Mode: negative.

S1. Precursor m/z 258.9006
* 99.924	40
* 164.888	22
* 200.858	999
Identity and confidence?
Likely inorganic or metal-containing ion. A better scan would help confirm this. It comes off at 1145 s. Energy setting: 21.5.

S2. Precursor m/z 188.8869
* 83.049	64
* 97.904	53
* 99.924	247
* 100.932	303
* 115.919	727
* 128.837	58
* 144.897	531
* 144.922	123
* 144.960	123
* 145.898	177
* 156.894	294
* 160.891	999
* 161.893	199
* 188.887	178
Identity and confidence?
Likely inorganic or metal-containing ion. It comes off at 1145 s. Energy setting: 21.5.

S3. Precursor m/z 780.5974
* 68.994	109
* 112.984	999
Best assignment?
Tentative composition C43H83NNaO9-. Another ion of the same compound would help confirm this. Some main peaks are unassigned, so the spectrum may be mixed. It comes off at 1146 s. Energy setting: 21.5.

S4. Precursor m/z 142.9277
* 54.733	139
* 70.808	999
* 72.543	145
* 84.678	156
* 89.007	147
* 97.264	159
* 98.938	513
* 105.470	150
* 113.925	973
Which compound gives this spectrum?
Likely inorganic or metal-containing ion. A better scan would help confirm this. It comes off at 1146 s. Energy setting: 21.5.

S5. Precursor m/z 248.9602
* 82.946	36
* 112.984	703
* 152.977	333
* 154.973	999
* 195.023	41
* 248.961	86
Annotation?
Likely inorganic or metal-containing ion. It comes off at 1147 s. Energy setting: 21.5.

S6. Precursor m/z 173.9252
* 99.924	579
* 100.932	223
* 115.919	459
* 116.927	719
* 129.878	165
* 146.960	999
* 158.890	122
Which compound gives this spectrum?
Likely inorganic or metal-containing ion. It comes off at 1151 s. Energy setting: 21.5.

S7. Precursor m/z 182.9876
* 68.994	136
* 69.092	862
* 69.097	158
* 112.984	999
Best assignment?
Likely inorganic or metal-containing ion. A better scan would help confirm this. It comes off at 1152 s. Energy setting: 21.5.

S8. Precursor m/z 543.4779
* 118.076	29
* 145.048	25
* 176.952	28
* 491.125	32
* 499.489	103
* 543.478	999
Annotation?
Tentative composition C36H63O3-. It comes off at 1153 s. Energy setting: 21.5.

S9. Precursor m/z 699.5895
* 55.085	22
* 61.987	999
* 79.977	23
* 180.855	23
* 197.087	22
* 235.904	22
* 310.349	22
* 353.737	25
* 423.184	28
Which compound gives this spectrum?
Likely inorganic or metal-containing ion. It comes off at 1154 s. Energy setting: 21.5.

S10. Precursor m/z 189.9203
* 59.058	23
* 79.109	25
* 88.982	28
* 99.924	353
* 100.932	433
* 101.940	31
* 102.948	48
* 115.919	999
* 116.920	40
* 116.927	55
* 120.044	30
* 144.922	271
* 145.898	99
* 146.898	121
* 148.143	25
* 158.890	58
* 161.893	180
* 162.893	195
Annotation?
Likely inorganic or metal-containing ion. It comes off at 1154 s. Energy setting: 21.5.

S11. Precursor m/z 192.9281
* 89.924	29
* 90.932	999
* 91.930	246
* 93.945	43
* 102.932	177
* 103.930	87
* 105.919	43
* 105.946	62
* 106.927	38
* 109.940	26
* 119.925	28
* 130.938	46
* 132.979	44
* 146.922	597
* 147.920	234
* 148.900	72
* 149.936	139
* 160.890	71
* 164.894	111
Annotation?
Likely inorganic or metal-containing ion. It comes off at 1155 s. Energy setting: 21.5.

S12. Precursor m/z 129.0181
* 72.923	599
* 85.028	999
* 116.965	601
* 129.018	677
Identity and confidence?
Likely inorganic or metal-containing ion. A better scan would help confirm this. The spectrum may be mixed. It comes off at 1157 s. Energy setting: 21.5.

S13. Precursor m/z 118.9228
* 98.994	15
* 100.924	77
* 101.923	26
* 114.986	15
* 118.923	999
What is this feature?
Likely inorganic or metal-containing ion. It comes off at 1158 s. Energy setting: 21.5.

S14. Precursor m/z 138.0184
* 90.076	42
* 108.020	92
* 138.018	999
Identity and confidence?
Likely inorganic or metal-containing ion. A better scan would help confirm this. It comes off at 1158 s. Energy setting: 21.5.

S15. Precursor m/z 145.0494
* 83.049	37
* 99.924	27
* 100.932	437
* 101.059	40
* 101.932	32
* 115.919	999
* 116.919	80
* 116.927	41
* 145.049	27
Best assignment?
Likely inorganic or metal-containing ion. The spectrum may be mixed. It comes off at 1159 s. Energy setting: 21.5.

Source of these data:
Organism or sample type: Solanum lycopersicum
Acquired on: Thermo Q Exactive Plus Orbitrap
Material: roots
Treatment: control (no waterlogging)
Strain: Moneymaker
Extract: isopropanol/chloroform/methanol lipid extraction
Method: C30 reversed phase, negative mode
Study: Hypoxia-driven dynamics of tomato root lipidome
